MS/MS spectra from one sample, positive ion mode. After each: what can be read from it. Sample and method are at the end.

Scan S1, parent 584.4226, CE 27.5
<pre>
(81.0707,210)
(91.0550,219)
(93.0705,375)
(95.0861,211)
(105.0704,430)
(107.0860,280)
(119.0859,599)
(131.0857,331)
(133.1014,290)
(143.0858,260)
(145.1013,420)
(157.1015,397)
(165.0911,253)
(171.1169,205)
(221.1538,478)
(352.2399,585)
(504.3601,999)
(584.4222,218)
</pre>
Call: By mass alone: 171.1169 C13H15+, 157.1015 C12H13+, 145.1013 C11H13+, 143.0858 C11H11+, 133.1014 C10H13+, 131.0857 C10H11+, 119.0859 C9H11+, 107.0860 C8H11+, 105.0704 C8H9+, 95.0861 C7H11+, 93.0705 C7H9+, 91.0550 C7H7+. Possible markers: 91.0550 (benzyl or tropylium). Formula candidates: C36H59NO3P+ 0.09. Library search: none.

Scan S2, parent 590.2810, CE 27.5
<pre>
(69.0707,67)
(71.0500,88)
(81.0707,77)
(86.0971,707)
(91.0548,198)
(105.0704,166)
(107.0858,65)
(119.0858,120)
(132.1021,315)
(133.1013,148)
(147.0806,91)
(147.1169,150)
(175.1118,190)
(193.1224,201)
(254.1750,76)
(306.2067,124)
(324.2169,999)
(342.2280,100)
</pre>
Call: Best ion formula, uncertain: C27H44NO13+. Class: Carboxylic acids and derivatives. (p = 0.70).
Peaks:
- 342.2280 C18H32NO5+
- 324.2169 C18H30NO4+
- 306.2067 C18H28NO3+
- 254.1750 C14H24NO3+
- 193.1224 C12H17O2+
- 175.1118 C12H15O+
- 147.1169 C11H15+
- 147.0806 C10H11O+
- 133.1013 C10H13+
- 132.1021 C6H14NO2+
- 119.0858 C9H11+
- 107.0858 C8H11+
- 105.0704 C8H9+
- 91.0548 C7H7+
- 86.0971 C5H12N+
- 81.0707 C6H9+
- 71.0500 C4H7O+
- 69.0707 C5H9+

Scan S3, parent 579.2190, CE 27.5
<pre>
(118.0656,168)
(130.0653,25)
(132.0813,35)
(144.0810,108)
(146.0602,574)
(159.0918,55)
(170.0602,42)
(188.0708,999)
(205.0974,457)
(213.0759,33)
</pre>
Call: Best ion formula, uncertain: C27H35N2O12+. (p = 0.57).
Peaks:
- 205.0974 C11H13N2O2+
- 188.0708 C11H10NO2+
- 170.0602 C11H8NO+
- 159.0918 C10H11N2+
- 146.0602 C9H8NO+
- 144.0810 C10H10N+
- 118.0656 C8H8N+

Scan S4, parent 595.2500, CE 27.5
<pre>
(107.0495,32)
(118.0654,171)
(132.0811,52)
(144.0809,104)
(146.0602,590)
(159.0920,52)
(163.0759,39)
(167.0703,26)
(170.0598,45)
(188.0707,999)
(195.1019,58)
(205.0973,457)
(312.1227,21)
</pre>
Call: By mass alone: 159.0920 C10H11N2+, 144.0809 C10H10N+, 132.0811 C9H10N+, 118.0654 C8H8N+. Formula candidates: C28H39N2O12+ 0.48. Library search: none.

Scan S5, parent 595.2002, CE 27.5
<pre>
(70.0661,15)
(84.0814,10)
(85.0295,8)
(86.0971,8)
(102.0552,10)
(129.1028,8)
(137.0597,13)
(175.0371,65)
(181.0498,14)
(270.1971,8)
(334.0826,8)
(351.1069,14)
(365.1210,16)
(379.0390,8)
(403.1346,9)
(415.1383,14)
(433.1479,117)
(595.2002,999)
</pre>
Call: Precursor loses C6H10O5 to 433.1479, C6H12O6 to 415.1383. By mass alone: 129.1028 C6H13N2O+, 102.0552 C4H8NO2+, 86.0971 C5H12N+, 84.0814 C5H10N+. No formula scored well. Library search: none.

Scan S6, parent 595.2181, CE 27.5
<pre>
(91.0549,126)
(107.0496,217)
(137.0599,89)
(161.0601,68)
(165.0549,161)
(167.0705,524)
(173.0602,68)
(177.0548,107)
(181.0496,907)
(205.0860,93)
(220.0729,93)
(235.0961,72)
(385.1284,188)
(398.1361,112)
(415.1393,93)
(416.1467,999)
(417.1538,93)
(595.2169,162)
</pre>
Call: Formula candidates: C32H35O11+ 0.84. Top candidate: [M+H]+ of C32H34O11. Assuming C32H35O11+: assigned ions: 415.1393 C22H23O8+, 385.1284 C21H21O7+, 235.0961 C13H15O4+, 205.0860 C12H13O3+, 181.0496 C9H9O4+, 177.0548 C10H9O3+, 173.0602 C11H9O2+, 167.0705 C9H11O3+, 165.0549 C9H9O3+, 161.0601 C10H9O2+, 137.0599 C8H9O2+, 107.0496 C7H7O+, 91.0549 C7H7+. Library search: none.

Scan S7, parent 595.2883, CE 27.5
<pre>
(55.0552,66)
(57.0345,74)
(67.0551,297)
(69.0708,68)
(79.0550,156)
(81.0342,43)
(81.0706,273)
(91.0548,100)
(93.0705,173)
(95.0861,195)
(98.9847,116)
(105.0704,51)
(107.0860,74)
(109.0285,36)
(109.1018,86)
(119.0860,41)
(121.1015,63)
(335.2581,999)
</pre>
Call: A weak lead: LPI 18:3, C27H47O12P, [M+H]+. (p = 0.64).
Peaks:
- 335.2581 C21H35O3+
- 121.1015 C9H13+
- 119.0860 C9H11+
- 109.1018 C8H13+
- 107.0860 C8H11+
- 105.0704 C8H9+
- 98.9847 H4O4P+
- 95.0861 C7H11+
- 93.0705 C7H9+
- 91.0548 C7H7+
- 81.0706 C6H9+
- 81.0342 C5H5O+
- 79.0550 C6H7+
- 69.0708 C5H9+
- 67.0551 C5H7+
- 57.0345 C3H5O+
- 55.0552 C4H7+

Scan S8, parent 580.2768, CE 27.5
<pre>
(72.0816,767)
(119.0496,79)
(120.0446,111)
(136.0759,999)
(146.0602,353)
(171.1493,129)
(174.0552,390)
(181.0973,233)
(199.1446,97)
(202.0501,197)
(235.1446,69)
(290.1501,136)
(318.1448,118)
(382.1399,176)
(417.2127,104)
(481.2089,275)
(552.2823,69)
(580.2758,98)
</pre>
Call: C30H38N5O7+; most likely C30H37N5O7 as [M+H]+. No structure assigned. (p = 0.73).
Peaks:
- 580.2758 C30H38N5O7+ precursor
- 552.2823 C29H38N5O6+
- 481.2089 C25H29N4O6+
- 382.1399 C20H20N3O5+
- 318.1448 C16H20N3O4+
- 290.1501 C15H20N3O3+
- 235.1446 C13H19N2O2+
- 202.0501 C11H8NO3+
- 199.1446 C10H19N2O2+
- 181.0973 C9H13N2O2+
- 174.0552 C10H8NO2+
- 171.1493 C9H19N2O+
- 146.0602 C9H8NO+
- 136.0759 C8H10NO+
- 120.0446 C7H6NO+
- 119.0496 C8H7O+
- 72.0816 C4H10N+

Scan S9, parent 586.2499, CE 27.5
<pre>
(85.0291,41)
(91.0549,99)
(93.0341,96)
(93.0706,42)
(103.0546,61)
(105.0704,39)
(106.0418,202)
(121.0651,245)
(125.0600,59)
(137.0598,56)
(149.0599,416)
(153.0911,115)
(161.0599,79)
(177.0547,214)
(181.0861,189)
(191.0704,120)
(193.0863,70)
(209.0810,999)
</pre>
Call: Tentatively Citrusin B, COc1cc(C(O)C(CO)Oc2c(OC)cc(C=CCO)cc2OC)ccc1OC1OC(CO)C(O)C(O)C1O or a related isomer (C27H36O13, [M+NH4]+). (p = 0.52).
Ranked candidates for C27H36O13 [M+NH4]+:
- Citrusin B, COc1cc(C(O)C(CO)Oc2c(OC)cc(C=CCO)cc2OC)ccc1OC1OC(CO)C(O)C(O)C1O 30%
- Guaiacylglycerol beta-sinapyl ether 7-O-glucoside, COc1cc(C(OC2OC(CO)C(O)C(O)C2O)C(CO)Oc2c(OC)cc(C=CCO)cc2OC)ccc1O 11%
- COc1cc(C(O)C(CO)Oc2c(OC)cc(C=CCOC3OC(CO)C(O)C(O)C3O)cc2OC)ccc1O 3%
- other 56%
Peaks:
- 209.0810 C11H13O4+
- 193.0863 C11H13O3+
- 191.0704 C11H11O3+
- 181.0861 C10H13O3+
- 177.0547 C10H9O3+
- 161.0599 C10H9O2+
- 153.0911 C9H13O2+
- 149.0599 C9H9O2+
- 137.0598 C8H9O2+
- 125.0600 C7H9O2+
- 121.0651 C8H9O+
- 106.0418 C7H6O+•
- 103.0546 C8H7+
- 93.0706 C7H9+
- 93.0341 C6H5O+
- 91.0549 C7H7+
- 85.0291 C4H5O2+

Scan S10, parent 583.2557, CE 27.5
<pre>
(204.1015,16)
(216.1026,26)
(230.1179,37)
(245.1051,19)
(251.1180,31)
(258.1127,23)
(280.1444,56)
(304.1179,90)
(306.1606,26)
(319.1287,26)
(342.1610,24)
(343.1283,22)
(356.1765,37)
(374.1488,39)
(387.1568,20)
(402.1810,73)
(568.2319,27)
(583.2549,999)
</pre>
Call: Best ion formula, uncertain: C33H35N4O6+. (p = 0.78).
Ranked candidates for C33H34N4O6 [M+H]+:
- C=CC1=C(C)C(=O)NC1=CC1=NC2=Cc3c(C)c(CCC(=O)O)c(C=C4NC(=O)C(C)=C4CCC(=O)O)n3CCC2=C1C 10%
- C=CC1=C(C)C(C=c2[nH]c(=Cc3[nH]c(C=C4NC(=O)C(C)=C4CCC(=O)O)c(CCC(=O)O)c3C)c(C)c2C=C)=NC1=O 7%
- C=CC1=C(C)C(C=c2[nH]c(=Cc3[nH]c(C=C4NC(=O)C(C)=C4CCC(=O)O)c(CCC(=O)O)c3C)c(C=C)c2C)=NC1=O 4%
- C=CC1=C(C)C(=O)NC1=Cc1[nH]c(C=c2[nH]c(=CC3=NC(=O)C(C)=C3CCC(=O)O)c(CCC(=O)O)c2C)c(C=C)c1C 3%
- C=Cc1c(C)c2n(c1C=C1NC(=O)C(CCC(=O)O)=C1C)CCC1=C(C)C(C=C3NC(=O)C(CCC(=O)O)=C3C)=NC1=C2 3%
- other 73%
Peaks:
- 583.2549 C33H35N4O6+ precursor
- 568.2319 C32H32N4O6+•
- 402.1810 C24H24N3O3+
- 387.1568 C20H23N2O6+
- 374.1488 C19H22N2O6+•
- 356.1765 C23H22N3O+
- 342.1610 C22H20N3O+
- 319.1287 C16H19N2O5+
- 306.1606 C19H20N3O+
- 304.1179 C16H18NO5+
- 280.1444 C17H18N3O+
- 258.1127 C15H16NO3+
- 251.1180 C16H15N2O+
- 245.1051 C14H15NO3+•
- 230.1179 C14H16NO2+
- 216.1026 C13H14NO2+
- 204.1015 C12H14NO2+

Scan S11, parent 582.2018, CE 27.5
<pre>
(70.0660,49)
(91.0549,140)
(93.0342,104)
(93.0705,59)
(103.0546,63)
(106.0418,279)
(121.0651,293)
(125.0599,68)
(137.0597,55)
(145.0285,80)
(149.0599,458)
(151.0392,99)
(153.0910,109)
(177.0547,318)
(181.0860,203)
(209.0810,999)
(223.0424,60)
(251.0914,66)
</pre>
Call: By mass alone: 125.0599 C7H9O2+, 121.0651 C8H9O+, 103.0546 C8H7+, 93.0705 C7H9+, 93.0342 C6H5O+, 91.0549 C7H7+. Formula candidates: C23H36NO16+ 0.44. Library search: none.

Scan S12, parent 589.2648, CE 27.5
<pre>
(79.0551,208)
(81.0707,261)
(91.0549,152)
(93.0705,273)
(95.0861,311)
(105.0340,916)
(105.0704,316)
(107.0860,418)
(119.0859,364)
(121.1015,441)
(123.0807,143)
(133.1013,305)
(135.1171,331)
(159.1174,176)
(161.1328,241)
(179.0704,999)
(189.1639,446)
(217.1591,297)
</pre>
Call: Best ion formula, uncertain: C31H41O11+. (p = 0.79).
Peaks:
- 217.1591 C15H21O+
- 189.1639 C14H21+
- 179.0704 C10H11O3+
- 161.1328 C12H17+
- 159.1174 C12H15+
- 135.1171 C10H15+
- 133.1013 C10H13+
- 123.0807 C8H11O+
- 121.1015 C9H13+
- 119.0859 C9H11+
- 107.0860 C8H11+
- 105.0704 C8H9+
- 105.0340 C7H5O+
- 95.0861 C7H11+
- 93.0705 C7H9+
- 91.0549 C7H7+
- 81.0707 C6H9+
- 79.0551 C6H7+

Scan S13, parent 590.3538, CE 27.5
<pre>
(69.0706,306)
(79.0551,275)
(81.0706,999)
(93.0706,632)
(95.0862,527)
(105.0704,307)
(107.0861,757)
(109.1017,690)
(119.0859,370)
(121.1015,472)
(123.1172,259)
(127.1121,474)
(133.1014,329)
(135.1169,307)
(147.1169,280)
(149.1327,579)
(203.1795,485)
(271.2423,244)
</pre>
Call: C29H52NO11+; most likely C29H48O11 as [M+NH4]+. No structure assigned. (p = 0.79).
Peaks:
- 271.2423 C20H31+
- 203.1795 C15H23+
- 149.1327 C11H17+
- 147.1169 C11H15+
- 135.1169 C10H15+
- 133.1014 C10H13+
- 127.1121 C8H15O+
- 123.1172 C9H15+
- 121.1015 C9H13+
- 119.0859 C9H11+
- 109.1017 C8H13+
- 107.0861 C8H11+
- 105.0704 C8H9+
- 95.0862 C7H11+
- 93.0706 C7H9+
- 81.0706 C6H9+
- 79.0551 C6H7+
- 69.0706 C5H9+

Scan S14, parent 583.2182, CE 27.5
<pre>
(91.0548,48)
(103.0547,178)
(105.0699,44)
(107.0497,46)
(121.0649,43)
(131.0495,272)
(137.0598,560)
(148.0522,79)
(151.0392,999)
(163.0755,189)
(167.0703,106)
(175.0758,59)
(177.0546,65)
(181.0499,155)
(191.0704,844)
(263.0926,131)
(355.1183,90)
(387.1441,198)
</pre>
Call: C31H35O11+; most likely C31H34O11 as [M+H]+. No structure assigned. Class: Furanoid lignans. (p = 0.83).
Peaks:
- 387.1441 C21H23O7+
- 355.1183 C20H19O6+
- 263.0926 C14H15O5+
- 191.0704 C11H11O3+
- 181.0499 C9H9O4+
- 177.0546 C10H9O3+
- 175.0758 C11H11O2+
- 167.0703 C9H11O3+
- 163.0755 C10H11O2+
- 151.0392 C8H7O3+
- 137.0598 C8H9O2+
- 131.0495 C9H7O+
- 121.0649 C8H9O+
- 107.0497 C7H7O+
- 105.0699 C8H9+
- 103.0547 C8H7+
- 91.0548 C7H7+

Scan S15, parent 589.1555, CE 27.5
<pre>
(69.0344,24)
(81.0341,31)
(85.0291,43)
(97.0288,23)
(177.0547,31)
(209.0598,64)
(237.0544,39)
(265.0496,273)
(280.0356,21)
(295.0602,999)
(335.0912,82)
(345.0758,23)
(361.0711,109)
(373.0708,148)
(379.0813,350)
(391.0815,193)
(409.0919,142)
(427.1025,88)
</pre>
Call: Best ion formula, uncertain: C28H29O14+. (p = 0.85).
Peaks:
- 427.1025 C22H19O9+
- 409.0919 C22H17O8+
- 391.0815 C22H15O7+
- 379.0813 C21H15O7+
- 361.0711 C21H13O6+
- 335.0912 C20H15O5+
- 295.0602 C17H11O5+
- 265.0496 C16H9O4+
- 209.0598 C14H9O2+
- 85.0291 C4H5O2+

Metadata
Organism listed for the study: Bassia scoparia
MS platform: Q Exactive
Study: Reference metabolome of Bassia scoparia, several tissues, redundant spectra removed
